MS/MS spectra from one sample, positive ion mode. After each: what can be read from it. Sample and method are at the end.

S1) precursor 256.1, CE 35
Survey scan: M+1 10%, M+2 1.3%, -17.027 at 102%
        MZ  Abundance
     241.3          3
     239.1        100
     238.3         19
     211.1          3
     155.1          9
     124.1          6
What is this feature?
Tentative composition C9H22NO7+. The call may need more than this one scan. (p = 0.73). Observed at 8.3 min.

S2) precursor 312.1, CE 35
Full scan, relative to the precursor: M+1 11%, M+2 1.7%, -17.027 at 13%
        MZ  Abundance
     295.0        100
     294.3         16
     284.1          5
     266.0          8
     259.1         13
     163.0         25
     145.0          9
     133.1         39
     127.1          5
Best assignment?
Tentative composition C12H18N5O5+. The call may need more than this one scan. Observed at 10.7 min.

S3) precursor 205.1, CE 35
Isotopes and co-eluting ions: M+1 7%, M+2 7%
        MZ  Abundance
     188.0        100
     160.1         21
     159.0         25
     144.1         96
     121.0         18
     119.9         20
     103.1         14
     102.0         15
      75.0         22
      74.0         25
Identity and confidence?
Tentative composition C7H13N2O5+. The call may need more than this one scan. Observed at 10.8 min.

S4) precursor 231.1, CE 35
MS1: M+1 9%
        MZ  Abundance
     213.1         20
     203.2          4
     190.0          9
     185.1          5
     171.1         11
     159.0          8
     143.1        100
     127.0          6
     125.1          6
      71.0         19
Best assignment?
Tentative composition C14H19N2O+. The call may need more than this one scan. Observed at 12.0 min.

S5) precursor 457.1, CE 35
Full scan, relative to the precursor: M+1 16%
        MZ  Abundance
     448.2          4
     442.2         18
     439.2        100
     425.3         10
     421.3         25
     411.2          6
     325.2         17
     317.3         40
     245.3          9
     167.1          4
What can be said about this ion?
Tentative composition C20H25O12+. The call may need more than this one scan. Observed at 14.7 min.

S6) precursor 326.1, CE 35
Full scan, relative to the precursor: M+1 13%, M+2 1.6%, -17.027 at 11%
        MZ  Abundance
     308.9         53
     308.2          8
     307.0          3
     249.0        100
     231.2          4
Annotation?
Tentative composition C12H24NO9+. The call may need more than this one scan. Observed at 16.4 min.

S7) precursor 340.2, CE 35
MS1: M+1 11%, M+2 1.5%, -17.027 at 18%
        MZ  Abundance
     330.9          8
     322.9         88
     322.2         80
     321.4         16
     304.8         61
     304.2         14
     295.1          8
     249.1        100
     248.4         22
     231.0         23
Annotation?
Tentative composition C13H26NO9+. The call may need more than this one scan. Observed at 17.8 min.

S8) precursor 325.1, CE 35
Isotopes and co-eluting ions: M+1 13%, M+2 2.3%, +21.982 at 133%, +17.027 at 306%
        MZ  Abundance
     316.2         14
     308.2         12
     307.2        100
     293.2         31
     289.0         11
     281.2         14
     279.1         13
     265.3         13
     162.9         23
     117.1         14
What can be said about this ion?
Tentative composition C13H25O9+. The call may need more than this one scan. Observed at 18.2 min.

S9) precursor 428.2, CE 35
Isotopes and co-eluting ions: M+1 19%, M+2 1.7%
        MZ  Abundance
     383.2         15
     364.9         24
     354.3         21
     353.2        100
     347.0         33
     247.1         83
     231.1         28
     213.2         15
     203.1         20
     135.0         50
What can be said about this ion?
Tentative composition C17H34NO11+. The call may need more than this one scan. Observed at 18.6 min.

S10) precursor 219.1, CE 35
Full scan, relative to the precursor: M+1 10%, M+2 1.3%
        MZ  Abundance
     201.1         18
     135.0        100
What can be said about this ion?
Tentative composition C13H15O3+. The call may need more than this one scan. Observed at 19.0 min.

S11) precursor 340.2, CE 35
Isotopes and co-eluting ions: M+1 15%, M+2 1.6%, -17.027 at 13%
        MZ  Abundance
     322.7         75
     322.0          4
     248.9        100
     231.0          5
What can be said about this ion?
Tentative composition C13H26NO9+. The call may need more than this one scan. Observed at 19.4 min.

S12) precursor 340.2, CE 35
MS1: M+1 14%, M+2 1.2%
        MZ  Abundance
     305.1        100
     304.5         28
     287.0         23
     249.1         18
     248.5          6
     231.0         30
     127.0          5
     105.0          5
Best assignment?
Tentative composition C13H26NO9+. The call may need more than this one scan. Observed at 20.0 min.

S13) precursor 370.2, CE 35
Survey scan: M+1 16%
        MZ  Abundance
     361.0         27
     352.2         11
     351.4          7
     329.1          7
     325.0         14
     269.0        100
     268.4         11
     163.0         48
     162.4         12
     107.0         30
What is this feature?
Tentative composition C16H36NO8+. The call may need more than this one scan. Observed at 20.2 min.

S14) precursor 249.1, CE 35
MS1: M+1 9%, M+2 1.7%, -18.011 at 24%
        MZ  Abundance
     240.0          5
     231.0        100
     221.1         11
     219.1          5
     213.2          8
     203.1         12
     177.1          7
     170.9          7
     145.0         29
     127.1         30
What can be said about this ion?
Tentative composition C9H13O8+. The call may need more than this one scan. Observed at 20.4 min.

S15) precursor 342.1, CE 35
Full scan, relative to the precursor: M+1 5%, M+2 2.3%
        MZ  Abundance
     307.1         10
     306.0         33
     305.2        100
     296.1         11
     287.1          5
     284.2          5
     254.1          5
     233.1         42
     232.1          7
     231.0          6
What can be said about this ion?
Reads as multiply charged ion. Another ion of the same compound would help confirm this. (p = 0.90). Observed at 21.1 min.

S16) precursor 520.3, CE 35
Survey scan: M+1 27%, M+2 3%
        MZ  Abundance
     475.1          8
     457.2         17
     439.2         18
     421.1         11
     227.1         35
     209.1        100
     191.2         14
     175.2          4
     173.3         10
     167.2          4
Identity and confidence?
Tentative composition C24H42NO11+. The call may need more than this one scan. Observed at 21.4 min.

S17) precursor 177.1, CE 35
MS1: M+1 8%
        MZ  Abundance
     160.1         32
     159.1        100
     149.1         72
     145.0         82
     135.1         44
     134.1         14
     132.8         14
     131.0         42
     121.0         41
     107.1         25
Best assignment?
Tentative composition C9H21O3+. The call may need more than this one scan. Observed at 25.0 min.

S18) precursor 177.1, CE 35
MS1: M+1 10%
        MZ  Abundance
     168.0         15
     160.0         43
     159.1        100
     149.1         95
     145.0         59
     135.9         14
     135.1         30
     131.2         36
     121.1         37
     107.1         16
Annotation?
Tentative composition C9H21O3+. The call may need more than this one scan. Observed at 29.1 min.

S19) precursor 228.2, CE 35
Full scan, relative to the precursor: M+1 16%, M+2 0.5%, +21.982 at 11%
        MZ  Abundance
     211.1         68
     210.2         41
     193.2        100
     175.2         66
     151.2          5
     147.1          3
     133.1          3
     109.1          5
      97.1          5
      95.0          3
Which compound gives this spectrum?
Tentative composition C13H26NO2+. The call may need more than this one scan. Observed at 35.8 min.

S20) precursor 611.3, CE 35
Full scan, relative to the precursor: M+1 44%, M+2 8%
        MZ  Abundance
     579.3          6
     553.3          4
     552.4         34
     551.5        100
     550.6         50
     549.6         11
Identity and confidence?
Tentative composition C32H44NaO10+. The call may need more than this one scan. Observed at 50.9 min.

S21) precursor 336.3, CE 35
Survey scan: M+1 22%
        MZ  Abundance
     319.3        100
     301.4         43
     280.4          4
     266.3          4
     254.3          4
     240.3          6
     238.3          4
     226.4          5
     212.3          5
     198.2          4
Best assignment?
Tentative composition C22H42NO+. The call may need more than this one scan. Observed at 51.1 min.

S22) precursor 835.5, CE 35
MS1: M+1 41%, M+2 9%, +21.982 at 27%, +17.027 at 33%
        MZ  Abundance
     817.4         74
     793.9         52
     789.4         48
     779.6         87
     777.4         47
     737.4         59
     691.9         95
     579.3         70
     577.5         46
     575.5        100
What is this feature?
Tentative composition C48H76NaO10+. The call may need more than this one scan. Observed at 57.0 min.

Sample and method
Listed for the study as a whole: Medicago truncatula, blank sample
MS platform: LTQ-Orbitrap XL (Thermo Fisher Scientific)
Run details: cultivar: Jemalong A17; treatment: 15N-labeled; tissue: shoot; organism: Medicago truncatula
Data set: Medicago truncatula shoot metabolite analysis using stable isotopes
